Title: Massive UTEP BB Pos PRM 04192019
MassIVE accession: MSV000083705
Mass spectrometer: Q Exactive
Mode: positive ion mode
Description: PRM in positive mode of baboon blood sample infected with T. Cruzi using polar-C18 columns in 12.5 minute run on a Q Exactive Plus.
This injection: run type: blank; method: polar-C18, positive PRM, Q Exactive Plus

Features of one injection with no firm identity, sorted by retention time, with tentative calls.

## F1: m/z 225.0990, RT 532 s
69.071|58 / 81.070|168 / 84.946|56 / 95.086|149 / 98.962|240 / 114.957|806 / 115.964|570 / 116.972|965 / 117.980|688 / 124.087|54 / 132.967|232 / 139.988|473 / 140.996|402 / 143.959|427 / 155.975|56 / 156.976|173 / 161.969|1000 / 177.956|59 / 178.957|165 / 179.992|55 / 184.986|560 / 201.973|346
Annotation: Reads as inorganic or metal-containing ion. This scan alone may not settle the call. Confidence 0.78.

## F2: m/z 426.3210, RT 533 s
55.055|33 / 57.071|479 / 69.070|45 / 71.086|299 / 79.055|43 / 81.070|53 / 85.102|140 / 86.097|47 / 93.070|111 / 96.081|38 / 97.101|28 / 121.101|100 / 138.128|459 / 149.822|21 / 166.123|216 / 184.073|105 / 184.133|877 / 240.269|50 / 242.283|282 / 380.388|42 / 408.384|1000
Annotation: Composition C24H44NO5+; not identified further. This scan alone may not settle the call. Confidence 0.96.
Annotated peaks: 242.283 C16H36N+; 240.269 C16H34N+; 184.133 C10H18NO2+; 166.123 C10H16NO+; 138.128 C9H16N+; 121.101 C9H13+; 93.070 C7H9+; 86.097 C5H12N+; 85.102 C6H13+; 81.070 C6H9+; 79.055 C6H7+; 71.086 C5H11+; 69.070 C5H9+; 57.071 C4H9+

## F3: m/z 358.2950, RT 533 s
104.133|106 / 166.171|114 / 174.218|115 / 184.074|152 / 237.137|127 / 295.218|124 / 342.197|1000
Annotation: Composition C20H40NO4+; not identified further. This scan alone may not settle the call.
